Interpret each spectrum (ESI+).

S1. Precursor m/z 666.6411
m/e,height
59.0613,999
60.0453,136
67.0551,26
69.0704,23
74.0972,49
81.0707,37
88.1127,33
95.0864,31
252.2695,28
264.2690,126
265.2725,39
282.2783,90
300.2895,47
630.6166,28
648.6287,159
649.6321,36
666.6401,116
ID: The ion is C42H84NO4+. Some main peaks are unassigned, so the spectrum may be mixed. Retention 11.2 min.

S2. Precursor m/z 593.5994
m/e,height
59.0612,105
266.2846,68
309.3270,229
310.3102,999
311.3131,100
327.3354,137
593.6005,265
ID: [M+H]+ of C38H76N2O2; probably CCCCCCCCCCCCCCCCCC(=O)NCCNC(=O)CCCCCCCCCCCCCCCCC or a near isomer. Likely class: Fatty Acyls. Confidence 0.74. Retention 11.2 min.
Possible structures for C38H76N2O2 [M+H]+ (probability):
0.74 CCCCCCCCCCCCCCCCCC(=O)NCCNC(=O)CCCCCCCCCCCCCCCCC
0.26 something else
Assigned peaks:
593.6005 = C38H77N2O2+ (precursor)
310.3102 = C20H40NO+
309.3270 = C20H41N2+
266.2846 = C18H36N+
59.0612 = C2H7N2+

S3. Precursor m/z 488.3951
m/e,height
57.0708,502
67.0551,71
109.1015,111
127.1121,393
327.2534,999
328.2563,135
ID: Ion formula probably C27H54NO6+. Retention 10.9 min.
Assigned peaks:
327.2534 = C19H35O4+
127.1121 = C8H15O+
109.1015 = C8H13+
67.0551 = C5H7+
57.0708 = C4H9+

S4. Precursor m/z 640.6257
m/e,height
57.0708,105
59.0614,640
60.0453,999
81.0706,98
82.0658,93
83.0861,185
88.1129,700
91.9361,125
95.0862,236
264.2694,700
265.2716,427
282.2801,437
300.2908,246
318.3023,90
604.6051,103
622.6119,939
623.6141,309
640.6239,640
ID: Likely formula C40H81NO4 ([M+H]+, ion C40H82NO4+). Likely class: Sphingolipids. Confidence 0.94. Retention 11.2 min.
Assigned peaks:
640.6239 = C40H82NO4+ (precursor)
604.6051 = C40H78NO2+ loss of 2 H2O
318.3023 = C18H40NO3+
300.2908 = C18H38NO2+
282.2801 = C18H36NO+
264.2694 = C18H34N+
95.0862 = C7H11+
88.1129 = C5H14N+
83.0861 = C6H11+
82.0658 = C5H8N+
81.0706 = C6H9+
60.0453 = C2H6NO+
57.0708 = C4H9+

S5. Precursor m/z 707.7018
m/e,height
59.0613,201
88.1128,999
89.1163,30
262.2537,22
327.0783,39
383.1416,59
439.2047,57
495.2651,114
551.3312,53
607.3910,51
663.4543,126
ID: Tentative formulas, best first: C45H91N2O3+ (score 0.31, explains 55%). Low-mass fragments fit 88.1128 C5H14N+, 59.0613 C2H7N2+. Retention 11.1 min.

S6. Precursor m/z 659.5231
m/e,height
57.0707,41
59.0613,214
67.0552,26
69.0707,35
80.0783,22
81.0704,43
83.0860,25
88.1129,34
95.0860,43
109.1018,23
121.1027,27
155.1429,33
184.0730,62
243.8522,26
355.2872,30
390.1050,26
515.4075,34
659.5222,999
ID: The ion is C39H72NaO6+. Likely class: Glycerolipids. Another ion of the same compound would help confirm this. Confidence 0.98. Retention 11.1 min.
Assigned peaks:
659.5222 = C39H72NaO6+ (precursor)
515.4075 = C31H56NaO4+
355.2872 = C21H39O4+
184.0730 = C9H12O4+•
155.1429 = C10H19O+
121.1027 = C9H13+
109.1018 = C8H13+
95.0860 = C7H11+
83.0860 = C6H11+
81.0704 = C6H9+
69.0707 = C5H9+
67.0552 = C5H7+
57.0707 = C4H9+

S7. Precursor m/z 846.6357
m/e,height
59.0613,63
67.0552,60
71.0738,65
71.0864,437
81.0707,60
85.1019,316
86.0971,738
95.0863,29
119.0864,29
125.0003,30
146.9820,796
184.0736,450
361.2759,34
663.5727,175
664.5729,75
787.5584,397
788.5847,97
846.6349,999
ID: Ion formula probably C48H90NNaO7P+. Confidence 0.58. Retention 10.8 min.
Assigned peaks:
846.6349 = C48H90NNaO7P+ (precursor)
361.2759 = C23H37O3+
146.9820 = C2H5NaO4P+
86.0971 = C5H12N+
85.1019 = C6H13+
81.0707 = C6H9+
71.0864 = C5H11+
67.0552 = C5H7+

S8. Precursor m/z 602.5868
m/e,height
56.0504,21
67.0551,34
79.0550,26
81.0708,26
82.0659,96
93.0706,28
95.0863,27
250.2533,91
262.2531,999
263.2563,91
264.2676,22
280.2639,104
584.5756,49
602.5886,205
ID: A weak lead: Cer 40:2;O2, C40H77NO3, [M+H-H2O]+. Confidence 0.63. Retention 11.1 min.
Assigned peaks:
602.5886 = C40H76NO2+ (precursor)
280.2639 = C18H34NO+
262.2531 = C18H32N+
250.2533 = C17H32N+
82.0659 = C5H8N+

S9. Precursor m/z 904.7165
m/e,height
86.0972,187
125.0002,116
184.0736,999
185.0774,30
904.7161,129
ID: Likely formula C54H98NO7P ([M+H]+, ion C54H99NO7P+). Confidence 0.88. Retention 11.2 min.
Assigned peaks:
904.7161 = C54H99NO7P+ (precursor)
184.0736 = C5H15NO4P+
125.0002 = C2H6O4P+
86.0972 = C5H12N+

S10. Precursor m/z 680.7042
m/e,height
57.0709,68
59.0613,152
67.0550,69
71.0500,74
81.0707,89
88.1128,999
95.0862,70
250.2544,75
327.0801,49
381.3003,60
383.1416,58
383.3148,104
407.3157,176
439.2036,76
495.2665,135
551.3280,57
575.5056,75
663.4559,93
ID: Tentative formulas, best first: C48H90N+ (score 0.09, explains 41%). Low-mass fragments fit 95.0862 C7H11+, 88.1128 C5H14N+, 81.0707 C6H9+, 71.0500 C4H7O+, 67.0550 C5H7+, 59.0613 C2H7N2+, 57.0709 C4H9+. Retention 11.2 min.

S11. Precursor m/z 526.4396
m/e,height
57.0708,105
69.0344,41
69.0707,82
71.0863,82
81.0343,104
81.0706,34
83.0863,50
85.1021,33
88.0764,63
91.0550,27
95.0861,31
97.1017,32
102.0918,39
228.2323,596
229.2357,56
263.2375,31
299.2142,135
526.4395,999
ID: Tentative formulas, best first: C31H61NO3P+ (score 0.11, explains 95%). Low-mass fragments fit 97.1017 C7H13+, 95.0861 C7H11+, 88.0764 C4H10NO+, 85.1021 C6H13+, 83.0863 C6H11+, 81.0706 C6H9+, 81.0343 C5H5O+, 71.0863 C5H11+, 69.0707 C5H9+, 69.0344 C4H5O+, 57.0708 C4H9+. Retention 10.9 min.

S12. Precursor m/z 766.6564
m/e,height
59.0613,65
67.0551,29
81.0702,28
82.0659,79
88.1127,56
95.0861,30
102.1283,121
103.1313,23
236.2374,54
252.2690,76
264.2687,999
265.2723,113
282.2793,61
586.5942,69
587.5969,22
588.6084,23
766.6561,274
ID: Ion formula probably C46H88NO7+. Confidence 0.81. Retention 11.1 min.
Assigned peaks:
766.6561 = C46H88NO7+ (precursor)
586.5942 = C40H76NO+
282.2793 = C18H36NO+
264.2687 = C18H34N+
252.2690 = C17H34N+
236.2374 = C16H30N+
102.1283 = C6H16N+
88.1127 = C5H14N+
82.0659 = C5H8N+

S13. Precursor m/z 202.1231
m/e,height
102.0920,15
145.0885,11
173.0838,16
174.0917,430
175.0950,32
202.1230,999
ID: Tentatively 6-ethoxy-2,4-dimethylquinoline, CCOc1ccc2nc(C)cc(C)c2c1 (C13H15NO, [M+H]+). Confidence 0.66. Retention 11.2 min.
Possible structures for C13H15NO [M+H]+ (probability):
0.66 6-ethoxy-2,4-dimethylquinoline, CCOc1ccc2nc(C)cc(C)c2c1
0.34 something else
Assigned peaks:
202.1230 = C13H16NO+ (precursor)
174.0917 = C11H12NO+ loss of C2H4

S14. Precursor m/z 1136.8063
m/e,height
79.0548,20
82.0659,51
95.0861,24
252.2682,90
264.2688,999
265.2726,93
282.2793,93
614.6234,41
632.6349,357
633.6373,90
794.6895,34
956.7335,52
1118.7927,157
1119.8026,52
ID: Likely formula C60H113NO18 ([M+H]+, ion C60H114NO18+). Confidence 0.97. Retention 11.2 min.
Possible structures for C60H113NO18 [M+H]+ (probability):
0.22 CCCCCCCCCCCCCC=CC(O)C(COC1OC(CO)C(OC2OC(CO)C(OC3OC(CO)C(O)C(O)C3O)C(O)C2O)C(O)C1O)NC(=O)CCCCCCCCCCCCCCCCCCCCCCC
0.11 CCCCCCCCCCCCCC=CC(O)C(COC1OC(CO)C(O)C(OC2OC(CO)C(O)C(O)C2O)C1OC1OC(CO)C(O)C(O)C1O)NC(=O)CCCCCCCCCCCCCCCCCCCCCCC
0.09 CCCCCCCCCCCCCC=CC(O)C(COC1OC(COC2OC(CO)C(OC3OC(CO)C(O)C(O)C3O)C(O)C2O)C(O)C(O)C1O)NC(=O)CCCCCCCCCCCCCCCCCCCCCCC
0.08 iGb3Cer d18:1/24:0, CCCCCCCCCCCCCC=CC(O)C(COC1OC(CO)C(OC2OC(CO)C(O)C(OC3OC(CO)C(O)C(O)C3O)C2O)C(O)C1O)NC(=O)CCCCCCCCCCCCCCCCCCCCCCC
0.50 something else
Assigned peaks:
1118.7927 = C60H112NO17+ loss of H2O
956.7335 = C50H102NO15+
632.6349 = C42H82NO2+
282.2793 = C18H36NO+
264.2688 = C18H34N+
82.0659 = C5H8N+

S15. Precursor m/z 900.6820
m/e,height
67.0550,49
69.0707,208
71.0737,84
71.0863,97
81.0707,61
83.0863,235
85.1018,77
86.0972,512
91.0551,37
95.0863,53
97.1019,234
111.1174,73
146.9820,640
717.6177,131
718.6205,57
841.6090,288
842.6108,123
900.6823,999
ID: Losses from the precursor: C3H9N to 841.6090. Low-mass fragments fit 111.1174 C8H15+, 97.1019 C7H13+, 95.0863 C7H11+, 91.0551 C7H7+, 86.0972 C5H12N+, 85.1018 C6H13+, 83.0863 C6H11+, 81.0707 C6H9+, 71.0863 C5H11+, 69.0707 C5H9+, 67.0550 C5H7+. Retention 11.2 min.

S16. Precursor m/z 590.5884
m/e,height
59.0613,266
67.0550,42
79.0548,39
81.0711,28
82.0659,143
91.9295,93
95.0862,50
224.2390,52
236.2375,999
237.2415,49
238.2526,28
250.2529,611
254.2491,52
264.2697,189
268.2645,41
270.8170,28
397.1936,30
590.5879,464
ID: A weak lead: Cer 39:1;O2, C39H77NO3, [M+H-H2O]+. Confidence 0.53. Retention 11.3 min.
Assigned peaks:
590.5879 = C39H76NO2+ (precursor)
268.2645 = C17H34NO+
264.2697 = C18H34N+
254.2491 = C16H32NO+
250.2529 = C17H32N+
236.2375 = C16H30N+
224.2390 = C15H30N+
95.0862 = C7H11+
82.0659 = C5H8N+
67.0550 = C5H7+

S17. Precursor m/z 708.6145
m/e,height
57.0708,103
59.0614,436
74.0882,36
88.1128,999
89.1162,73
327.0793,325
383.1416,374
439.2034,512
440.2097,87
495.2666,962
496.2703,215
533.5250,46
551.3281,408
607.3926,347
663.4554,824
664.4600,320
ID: Ion formula probably C43H82NO6+. This spectrum alone may not be enough to confirm it. Some main peaks are unassigned, so the spectrum may be mixed. Retention 11.1 min.

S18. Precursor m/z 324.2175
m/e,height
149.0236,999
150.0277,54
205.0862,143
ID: Tentatively 2-O-(3-methylbutyl) 1-O-pentyl benzene-1,2-dicarboxylate, CCCCCOC(=O)c1ccccc1C(=O)OCCC(C)C or a related isomer (C18H26O4, [M+NH4]+). Likely class: Benzene and substituted derivatives. Confidence 0.51. Retention 11.2 min.
Assigned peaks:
149.0236 = C8H5O3+

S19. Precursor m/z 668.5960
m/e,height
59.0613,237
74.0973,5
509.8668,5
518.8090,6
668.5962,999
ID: The ion is C42H79NNaO3+. Another ion of the same compound would help confirm this. Retention 11.1 min.

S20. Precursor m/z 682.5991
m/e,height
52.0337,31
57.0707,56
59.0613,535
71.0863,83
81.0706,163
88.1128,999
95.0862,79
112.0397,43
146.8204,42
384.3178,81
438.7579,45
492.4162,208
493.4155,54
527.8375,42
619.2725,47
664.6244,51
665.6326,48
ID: Low-mass fragments fit 95.0862 C7H11+, 88.1128 C5H14N+, 81.0706 C6H9+, 71.0863 C5H11+, 59.0613 C2H7N2+, 57.0707 C4H9+. Retention 11.1 min.

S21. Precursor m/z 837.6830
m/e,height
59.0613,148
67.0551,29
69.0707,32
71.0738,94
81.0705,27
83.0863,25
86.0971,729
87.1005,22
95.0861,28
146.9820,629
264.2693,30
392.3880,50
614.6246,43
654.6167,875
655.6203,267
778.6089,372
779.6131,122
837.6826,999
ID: Likely the lipid SM 42:1;O2 (C47H95N2O6P, [M+Na]+). Confidence 0.81. Retention 11.3 min.
Assigned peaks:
837.6826 = C47H95N2NaO6P+ (precursor)
778.6089 = C44H86NNaO6P+ loss of C3H9N
392.3880 = C24H51NNaO+
146.9820 = C2H5NaO4P+
86.0971 = C5H12N+
59.0613 = C2H7N2+

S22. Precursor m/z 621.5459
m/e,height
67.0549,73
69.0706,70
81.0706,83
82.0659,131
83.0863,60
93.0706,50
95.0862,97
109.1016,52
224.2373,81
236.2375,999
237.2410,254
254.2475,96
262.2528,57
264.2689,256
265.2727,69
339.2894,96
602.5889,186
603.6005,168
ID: The ion is C39H73O5+. This scan alone may not settle the call. Some main peaks are unassigned, so the spectrum may be mixed. Retention 11.0 min.

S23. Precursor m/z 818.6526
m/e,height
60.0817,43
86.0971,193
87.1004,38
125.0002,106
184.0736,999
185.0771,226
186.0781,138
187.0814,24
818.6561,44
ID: Likely the lipid PC 38:1 (C46H90NO8P, [M+H]+). The selected precursor is its M+2 isotope peak. Confidence 0.81. Retention 10.9 min.

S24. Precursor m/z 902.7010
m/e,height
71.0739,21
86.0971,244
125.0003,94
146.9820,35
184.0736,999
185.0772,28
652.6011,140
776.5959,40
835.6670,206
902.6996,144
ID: Likely formula C54H96NO7P ([M+H]+, ion C54H97NO7P+). Confidence 0.86. Retention 10.8 min.
Assigned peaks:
902.6996 = C54H97NO7P+ (precursor)
835.6670 = C53H90NO4P+•
776.5959 = C46H83NO6P+
184.0736 = C5H15NO4P+
125.0003 = C2H6O4P+
86.0971 = C5H12N+

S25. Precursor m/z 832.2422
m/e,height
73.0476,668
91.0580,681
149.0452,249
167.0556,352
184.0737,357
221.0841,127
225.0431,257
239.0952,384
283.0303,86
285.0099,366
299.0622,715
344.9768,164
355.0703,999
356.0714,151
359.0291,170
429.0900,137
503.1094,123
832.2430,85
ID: Likely siloxane background ion. Confidence 0.95. Retention 11.2 min.

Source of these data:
Organism: Homo sapiens
Study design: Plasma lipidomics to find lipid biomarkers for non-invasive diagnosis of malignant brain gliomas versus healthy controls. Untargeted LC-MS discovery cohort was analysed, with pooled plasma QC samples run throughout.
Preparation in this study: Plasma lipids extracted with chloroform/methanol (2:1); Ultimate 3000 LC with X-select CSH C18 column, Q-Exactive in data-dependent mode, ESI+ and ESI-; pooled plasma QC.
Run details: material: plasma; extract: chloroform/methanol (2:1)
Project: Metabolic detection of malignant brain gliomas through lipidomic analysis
